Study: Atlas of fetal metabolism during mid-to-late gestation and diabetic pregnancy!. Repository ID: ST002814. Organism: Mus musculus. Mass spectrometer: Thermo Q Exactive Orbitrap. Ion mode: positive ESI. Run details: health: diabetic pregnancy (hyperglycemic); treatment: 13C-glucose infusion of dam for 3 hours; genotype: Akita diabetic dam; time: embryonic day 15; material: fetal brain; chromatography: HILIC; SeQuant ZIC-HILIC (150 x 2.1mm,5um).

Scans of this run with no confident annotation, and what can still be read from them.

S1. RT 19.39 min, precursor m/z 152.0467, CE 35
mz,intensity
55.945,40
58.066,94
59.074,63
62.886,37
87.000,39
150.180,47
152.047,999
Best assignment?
The ion is C6H11KNO+. Another ion of the same compound would help confirm this.

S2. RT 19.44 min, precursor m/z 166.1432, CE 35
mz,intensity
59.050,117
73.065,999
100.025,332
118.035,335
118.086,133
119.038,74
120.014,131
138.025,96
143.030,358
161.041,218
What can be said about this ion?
Ion C7H20NO3+, likely [M+NH4]+ of C7H16O3; structure open. The spectrum may be mixed.

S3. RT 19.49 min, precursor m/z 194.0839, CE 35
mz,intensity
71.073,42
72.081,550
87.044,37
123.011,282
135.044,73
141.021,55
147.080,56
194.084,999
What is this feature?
Tentative composition C7H16NO3S+.
Assigned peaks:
- 194.084 = C7H16NO3S+ precursor
- 123.011 = C3H7O3S+ (C4H9N lost)
- 87.044 = C4H7O2+ (C3H9NOS lost)
- 72.081 = C4H10N+ (C3H6O3S lost)

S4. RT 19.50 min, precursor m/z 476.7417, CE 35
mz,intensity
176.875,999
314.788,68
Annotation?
Likely inorganic or metal-containing ion.

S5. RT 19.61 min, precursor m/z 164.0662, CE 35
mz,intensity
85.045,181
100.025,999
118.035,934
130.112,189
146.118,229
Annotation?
Probably not a sample metabolite as such: magnesium adduct ion, MgC6H10N3O+. A better scan would help confirm this.

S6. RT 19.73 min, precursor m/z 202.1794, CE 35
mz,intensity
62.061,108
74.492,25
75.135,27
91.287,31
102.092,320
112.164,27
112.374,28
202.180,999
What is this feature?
[M+H]+ of C11H23NO2; probably 4-Hydroxy-1-(2-hydroxyethyl)-2,2,6,6-tetramethylpiperidine, CC1(C)CC(O)CC(C)(C)N1CCO or a near isomer.
Assigned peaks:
- 202.180 = C11H24NO2+ precursor
- 102.092 = C5H12NO+ (C6H12O lost)
- 62.061 = C2H8NO+ (C9H16O lost)
Ranked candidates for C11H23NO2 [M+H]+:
- 4-Hydroxy-1-(2-hydroxyethyl)-2,2,6,6-tetramethylpiperidine, CC1(C)CC(O)CC(C)(C)N1CCO: 0.35
- none of these: 0.65

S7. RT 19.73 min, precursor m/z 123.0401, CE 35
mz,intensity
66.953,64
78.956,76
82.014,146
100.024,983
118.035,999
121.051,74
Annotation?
Probably not a sample metabolite as such: magnesium adduct ion, MgC4H7N2O+.

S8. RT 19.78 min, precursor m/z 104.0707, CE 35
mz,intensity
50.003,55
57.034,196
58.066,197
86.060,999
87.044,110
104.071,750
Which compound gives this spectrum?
[M+H]+ of C4H9NO2; best candidate, uncertain: 3-aminoisobutanoic acid, CC(CN)C(=O)O.
Assigned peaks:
- 104.071 = C4H10NO2+ precursor
- 87.044 = C4H7O2+ (NH3 lost)
- 86.060 = C4H8NO+ (H2O lost)
- 58.066 = C3H8N+ (CH2O2 lost)
- 57.034 = C3H5O+ (CH5NO lost)
Ranked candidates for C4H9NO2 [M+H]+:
- 3-aminoisobutanoic acid, CC(CN)C(=O)O: 0.62
- none of these: 0.38

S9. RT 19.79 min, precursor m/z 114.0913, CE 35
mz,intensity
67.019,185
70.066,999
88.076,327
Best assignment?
The ion is C6H12NO+.
Assigned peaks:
- 88.076 = C4H10NO+ (C2H2 lost)
- 70.066 = C4H8N+ (C2H4O lost)
Ranked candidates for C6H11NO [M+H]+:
- 2,4,5-trimethyl-2,5-dihydro-1,3-oxazole, CC1=NC(C)OC1C: 0.14
- none of these: 0.86

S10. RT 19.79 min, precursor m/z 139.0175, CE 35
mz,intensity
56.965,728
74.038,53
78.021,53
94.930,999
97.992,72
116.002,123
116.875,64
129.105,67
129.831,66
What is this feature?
Likely inorganic or metal-containing ion. The spectrum may be mixed.

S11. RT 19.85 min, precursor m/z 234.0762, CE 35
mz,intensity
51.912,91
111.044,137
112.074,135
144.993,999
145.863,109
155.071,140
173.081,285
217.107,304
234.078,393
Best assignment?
[M+Na]+ of C7H17NO4S; best candidate, uncertain: C[N+](C)(CCO)CCCS(=O)(=O)[O-]. Likely class: Organic sulfonic acids and derivatives.
Assigned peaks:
- 234.078 = C7H17NNaO4S+ precursor
- 144.993 = C3H6NaO3S+ (C4H11NO lost)
- 112.074 = C4H11NNaO+ (C3H6O3S lost)
- 111.044 = C6H7O2+ (CH10NNaO2S lost)
Ranked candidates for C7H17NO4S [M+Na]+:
- C[N+](C)(CCO)CCCS(=O)(=O)[O-]: 0.59
- none of these: 0.41

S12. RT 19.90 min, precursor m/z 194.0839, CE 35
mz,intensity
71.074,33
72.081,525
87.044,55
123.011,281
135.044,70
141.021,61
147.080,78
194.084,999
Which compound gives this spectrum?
Tentative composition C7H16NO3S+.
Assigned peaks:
- 194.084 = C7H16NO3S+ precursor
- 123.011 = C3H7O3S+ (C4H9N lost)
- 87.044 = C4H7O2+ (C3H9NOS lost)
- 72.081 = C4H10N+ (C3H6O3S lost)

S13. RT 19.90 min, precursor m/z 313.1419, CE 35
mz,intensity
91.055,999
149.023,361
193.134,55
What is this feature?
[M+H]+ of C19H20O4; probably Benzyl butyl phthalate, CCCCOC(=O)c1ccccc1C(=O)OCc1ccccc1 or a near isomer. Likely class: Benzene and substituted derivatives.
Assigned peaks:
- 149.023 = C8H5O3+ (C11H16O lost)
- 91.055 = C7H7+
Ranked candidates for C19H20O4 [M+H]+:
- Benzyl butyl phthalate, CCCCOC(=O)c1ccccc1C(=O)OCc1ccccc1: 0.86
- none of these: 0.14

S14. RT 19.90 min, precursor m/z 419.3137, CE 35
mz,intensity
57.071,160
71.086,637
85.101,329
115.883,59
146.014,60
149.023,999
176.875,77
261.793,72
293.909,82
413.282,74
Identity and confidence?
Ion C26H43O4+, likely [M+H]+ of C26H42O4; structure open. Likely class: Benzene and substituted derivatives.
Assigned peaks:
- 149.023 = C8H5O3+
- 85.101 = C6H13+
- 71.086 = C5H11+
- 57.071 = C4H9+
Ranked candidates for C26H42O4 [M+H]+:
- Diisononyl phthalate, CC(C)CCCCCCOC(=O)c1ccccc1C(=O)OCCCCCCC(C)C: 0.30
- Bis(3,5,5-trimethylhexyl) phthalate, CC(CCOC(=O)c1ccccc1C(=O)OCCC(C)CC(C)(C)C)CC(C)(C)C: 0.05
- bis(2,4-dimethylheptyl) benzene-1,2-dicarboxylate, CCCC(C)CC(C)COC(=O)c1ccccc1C(=O)OCC(C)CC(C)CCC: 0.03
- none of these: 0.62

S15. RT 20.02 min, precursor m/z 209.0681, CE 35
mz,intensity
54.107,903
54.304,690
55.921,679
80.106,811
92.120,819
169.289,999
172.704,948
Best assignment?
Tentative composition C8H14KN2O2+. Another ion of the same compound would help confirm this. Some main peaks are unassigned, so the spectrum may be mixed.

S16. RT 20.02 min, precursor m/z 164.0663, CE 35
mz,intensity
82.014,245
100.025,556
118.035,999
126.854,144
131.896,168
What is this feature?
Probably not a sample metabolite as such: magnesium adduct ion, MgC6H10N3O+. A better scan would help confirm this.

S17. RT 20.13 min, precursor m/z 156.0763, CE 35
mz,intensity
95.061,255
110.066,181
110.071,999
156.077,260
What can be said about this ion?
Ion C6H10N3O2+, likely [M+H]+ of C6H9N3O2; structure open. The spectrum may be mixed.
Assigned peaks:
- 156.077 = C6H10N3O2+ precursor
- 110.071 = C5H8N3+ (CH2O2 lost)
- 95.061 = C5H7N2+ (CH3NO2 lost)
Ranked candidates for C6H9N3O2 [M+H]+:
- histidine, NC(Cc1c[nH]cn1)C(=O)O: 0.34
- 3-Imidazolyl-alanine, NC(Cc1ncc[nH]1)C(=O)O: 0.10
- Cc1ncc(N)n1CC(=O)O (in silico): 0.05
- none of these: 0.51

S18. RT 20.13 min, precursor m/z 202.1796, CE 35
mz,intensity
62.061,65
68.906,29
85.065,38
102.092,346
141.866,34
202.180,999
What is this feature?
[M+H]+ of C11H23NO2; best candidate, uncertain: 4-Hydroxy-1-(2-hydroxyethyl)-2,2,6,6-tetramethylpiperidine, CC1(C)CC(O)CC(C)(C)N1CCO.
Assigned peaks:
- 202.180 = C11H24NO2+ precursor
- 102.092 = C5H12NO+ (C6H12O lost)
- 85.065 = C5H9O+ (C6H15NO lost)
- 62.061 = C2H8NO+ (C9H16O lost)
Ranked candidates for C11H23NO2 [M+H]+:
- 4-Hydroxy-1-(2-hydroxyethyl)-2,2,6,6-tetramethylpiperidine, CC1(C)CC(O)CC(C)(C)N1CCO: 0.65
- none of these: 0.35

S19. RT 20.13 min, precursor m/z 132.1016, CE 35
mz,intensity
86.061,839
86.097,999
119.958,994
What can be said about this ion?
Ion C6H14NO2+, likely [M+H]+ of C6H13NO2; structure open. The spectrum may be mixed.
Assigned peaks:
- 86.097 = C5H12N+ (CH2O2 lost)
- 86.061 = C4H8NO+ (C2H6O lost)
Ranked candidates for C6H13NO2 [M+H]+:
- Isoleucine, CCC(C)C(N)C(=O)O: 0.14
- Leucine, CC(C)CC(N)C(=O)O: 0.04
- none of these: 0.82

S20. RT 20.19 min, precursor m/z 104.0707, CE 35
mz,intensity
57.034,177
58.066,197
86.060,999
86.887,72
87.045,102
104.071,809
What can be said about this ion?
[M+H]+ of C4H9NO2; best candidate, uncertain: 3-aminoisobutanoic acid, CC(CN)C(=O)O.
Assigned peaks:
- 104.071 = C4H10NO2+ precursor
- 87.045 = C4H7O2+ (NH3 lost)
- 86.060 = C4H8NO+ (H2O lost)
- 57.034 = C3H5O+ (CH5NO lost)
Ranked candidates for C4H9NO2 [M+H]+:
- 3-aminoisobutanoic acid, CC(CN)C(=O)O: 0.62
- none of these: 0.38

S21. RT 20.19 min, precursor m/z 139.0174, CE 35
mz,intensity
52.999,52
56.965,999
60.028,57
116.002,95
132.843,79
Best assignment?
Likely inorganic or metal-containing ion.

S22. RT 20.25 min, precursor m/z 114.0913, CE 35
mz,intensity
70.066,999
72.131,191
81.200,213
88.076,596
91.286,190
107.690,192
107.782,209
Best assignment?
Ion C6H12NO+, likely [M+H]+ of C6H11NO; structure open.
Assigned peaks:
- 88.076 = C4H10NO+ (C2H2 lost)
- 70.066 = C4H8N+ (C2H4O lost)
Ranked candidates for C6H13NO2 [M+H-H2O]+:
- 4-(2-Hydroxyethyl)morpholine, OCCN1CCOCC1: 0.16
- none of these: 0.84

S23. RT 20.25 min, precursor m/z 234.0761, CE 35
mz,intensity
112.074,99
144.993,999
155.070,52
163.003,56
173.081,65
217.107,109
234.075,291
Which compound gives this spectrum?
[M+Na]+ of C7H17NO4S; best candidate, uncertain: C[N+](C)(CCO)CCCS(=O)(=O)[O-]. Likely class: Organic sulfonic acids and derivatives.
Assigned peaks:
- 234.075 = C7H17NNaO4S+ precursor
- 163.003 = C3H8NaO4S+ (C4H9N lost)
- 144.993 = C3H6NaO3S+ (C4H11NO lost)
- 112.074 = C4H11NNaO+ (C3H6O3S lost)
Ranked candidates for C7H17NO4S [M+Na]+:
- C[N+](C)(CCO)CCCS(=O)(=O)[O-]: 0.59
- none of these: 0.41

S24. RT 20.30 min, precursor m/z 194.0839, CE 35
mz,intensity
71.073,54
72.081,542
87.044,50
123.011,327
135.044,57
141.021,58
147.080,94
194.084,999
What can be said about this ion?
Tentative composition C7H16NO3S+.
Assigned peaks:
- 194.084 = C7H16NO3S+ precursor
- 123.011 = C3H7O3S+ (C4H9N lost)
- 87.044 = C4H7O2+ (C3H9NOS lost)
- 72.081 = C4H10N+ (C3H6O3S lost)

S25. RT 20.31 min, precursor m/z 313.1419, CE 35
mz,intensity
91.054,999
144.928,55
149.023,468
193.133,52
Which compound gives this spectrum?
[M+H]+ of C19H20O4; probably Benzyl butyl phthalate, CCCCOC(=O)c1ccccc1C(=O)OCc1ccccc1 or a near isomer. Likely class: Benzene and substituted derivatives.
Assigned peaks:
- 149.023 = C8H5O3+ (C11H16O lost)
- 91.054 = C7H7+
Ranked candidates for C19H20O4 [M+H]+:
- Benzyl butyl phthalate, CCCCOC(=O)c1ccccc1C(=O)OCc1ccccc1: 0.86
- none of these: 0.14

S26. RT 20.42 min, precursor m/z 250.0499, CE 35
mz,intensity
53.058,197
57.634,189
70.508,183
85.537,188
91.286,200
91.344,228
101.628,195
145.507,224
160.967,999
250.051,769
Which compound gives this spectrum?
The ion is C7H17KNO4S+. Another ion of the same compound would help confirm this.

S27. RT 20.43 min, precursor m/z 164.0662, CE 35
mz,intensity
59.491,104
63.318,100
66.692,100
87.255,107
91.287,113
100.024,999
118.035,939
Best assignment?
Probably not a sample metabolite as such: magnesium adduct ion, MgC6H10N3O+. A better scan would help confirm this.

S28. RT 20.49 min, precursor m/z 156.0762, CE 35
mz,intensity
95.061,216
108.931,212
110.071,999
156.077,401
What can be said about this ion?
Ion C6H10N3O2+, likely [M+H]+ of C6H9N3O2; structure open. The spectrum may be mixed.
Assigned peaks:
- 156.077 = C6H10N3O2+ precursor
- 110.071 = C5H8N3+ (CH2O2 lost)
- 95.061 = C5H7N2+ (CH3NO2 lost)
Ranked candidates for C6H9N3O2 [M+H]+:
- histidine, NC(Cc1c[nH]cn1)C(=O)O: 0.32
- 3-Imidazolyl-alanine, NC(Cc1ncc[nH]1)C(=O)O: 0.07
- Cc1ncc(N)n1CC(=O)O (in silico): 0.04
- none of these: 0.57

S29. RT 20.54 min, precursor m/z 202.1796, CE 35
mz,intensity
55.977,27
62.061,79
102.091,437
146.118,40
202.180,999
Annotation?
[M+H]+ of C11H23NO2, probably 4-Hydroxy-1-(2-hydroxyethyl)-2,2,6,6-tetramethylpiperidine, CC1(C)CC(O)CC(C)(C)N1CCO. Likely class: Piperidines.
Assigned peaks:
- 202.180 = C11H24NO2+ precursor
- 146.118 = C7H16NO2+ (C4H8 lost)
- 102.091 = C5H12NO+ (C6H12O lost)
- 62.061 = C2H8NO+ (C9H16O lost)
Ranked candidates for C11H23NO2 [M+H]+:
- 4-Hydroxy-1-(2-hydroxyethyl)-2,2,6,6-tetramethylpiperidine, CC1(C)CC(O)CC(C)(C)N1CCO: 0.78
- 1-(2-hydroxyethyl)-2,2,5,6-tetramethylpiperidin-4-ol, CC1C(O)CC(C)(C)N(CCO)C1C: 0.04
- 1-(2-hydroxyethyl)-2,2,5,5-tetramethylpiperidin-4-ol, CC1(C)CN(CCO)C(C)(C)CC1O: 0.04
- none of these: 0.14

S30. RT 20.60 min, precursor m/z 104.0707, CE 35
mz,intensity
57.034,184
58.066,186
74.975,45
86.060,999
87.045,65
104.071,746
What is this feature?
[M+H]+ of C4H9NO2; best candidate, uncertain: 3-aminoisobutanoic acid, CC(CN)C(=O)O.
Assigned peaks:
- 104.071 = C4H10NO2+ precursor
- 87.045 = C4H7O2+ (NH3 lost)
- 86.060 = C4H8NO+ (H2O lost)
- 58.066 = C3H8N+ (CH2O2 lost)
- 57.034 = C3H5O+ (CH5NO lost)
Ranked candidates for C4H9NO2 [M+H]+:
- 3-aminoisobutanoic acid, CC(CN)C(=O)O: 0.62
- none of these: 0.38
